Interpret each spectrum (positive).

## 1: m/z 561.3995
strong (>30%): 89.060 [C4H9O2+] 133.086 195.123 [C8H19O5+]
medium (5-30%): 87.044 [C4H7O2+] 107.070 [C4H11O3+] 117.091 [C6H13O2+] 151.096 [C6H15O4+] 177.113
weak (<5%): 174.989 183.174 [C12H23O+] 210.181 226.952 237.286 502.787
ID: Tentatively Octaethylene glycol monododecyl ether, CCCCCCCCCCCCOCCOCCOCCOCCOCCOCCOCCOCCO or a related isomer (C28H58O9, [M+Na]+). This ion alone may not settle the call. Estimated probability 0.58. It comes off at 12.9 min.

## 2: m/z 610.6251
strong (>30%): 281.295 [C18H37N2+] 282.279 [C18H36NO+] 299.306 [C18H39N2O+] 309.326 [C20H41N2+] 310.310 [C20H40NO+] 327.337 [C20H43N2O+] 565.564
medium (5-30%): 89.060 133.086
weak (<5%): 117.091 [C6H13O2+] 281.263 355.070
ID: Best ion formula, uncertain: C38H80N3O2+. This ion alone may not settle the call. Estimated probability 0.73. It comes off at 12.9 min.

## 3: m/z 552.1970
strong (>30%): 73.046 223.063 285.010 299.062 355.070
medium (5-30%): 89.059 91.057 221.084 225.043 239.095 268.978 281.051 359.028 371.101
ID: Low-mass fragments fit 89.059 C4H9O2+. It comes off at 12.5 min.

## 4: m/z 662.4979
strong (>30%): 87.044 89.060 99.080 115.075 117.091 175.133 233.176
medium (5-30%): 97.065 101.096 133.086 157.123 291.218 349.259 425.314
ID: Low-mass fragments fit 157.123 C9H17O2+, 117.091 C6H13O2+, 115.075 C6H11O2+, 101.096 C6H13O+, 99.080 C6H11O+, 97.065 C6H9O+, 89.060 C4H9O2+, 87.044 C4H7O2+. Commonly read as 89.060 (polyethylene glycol unit), though other structures fit. It comes off at 12.5 min.

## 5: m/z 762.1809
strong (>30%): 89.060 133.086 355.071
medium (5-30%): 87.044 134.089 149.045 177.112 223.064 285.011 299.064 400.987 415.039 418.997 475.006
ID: Low-mass fragments fit 89.060 C4H9O2+, 87.044 C4H7O2+. Commonly read as 89.060 (polyethylene glycol unit), though other structures fit. It comes off at 12.2 min.

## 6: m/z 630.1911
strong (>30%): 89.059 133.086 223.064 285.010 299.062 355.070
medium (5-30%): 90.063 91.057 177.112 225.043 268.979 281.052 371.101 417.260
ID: Low-mass fragments fit 89.059 C4H9O2+. Commonly read as 89.059 (polyethylene glycol unit), though other structures fit. It comes off at 12.2 min.

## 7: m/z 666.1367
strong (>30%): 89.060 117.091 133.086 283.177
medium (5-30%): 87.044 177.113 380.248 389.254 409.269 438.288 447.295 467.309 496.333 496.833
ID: Low-mass fragments fit 117.091 C6H13O2+, 89.060 C4H9O2+, 87.044 C4H7O2+. Commonly read as 89.060 (polyethylene glycol unit), though other structures fit. It comes off at 12.9 min.

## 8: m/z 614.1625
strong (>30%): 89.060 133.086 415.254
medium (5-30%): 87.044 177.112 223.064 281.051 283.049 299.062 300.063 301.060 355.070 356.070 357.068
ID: Low-mass fragments fit 89.060 C4H9O2+, 87.044 C4H7O2+. Commonly read as 89.060 (polyethylene glycol unit), though other structures fit. It comes off at 12.6 min.

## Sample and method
MS platform: Orbitrap ID-X
Study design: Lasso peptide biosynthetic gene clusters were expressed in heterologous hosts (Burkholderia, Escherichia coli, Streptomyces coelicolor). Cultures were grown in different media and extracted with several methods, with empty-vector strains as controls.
Run type: blank
Method: Orbitrap ID-X LC-MS/MS
Title: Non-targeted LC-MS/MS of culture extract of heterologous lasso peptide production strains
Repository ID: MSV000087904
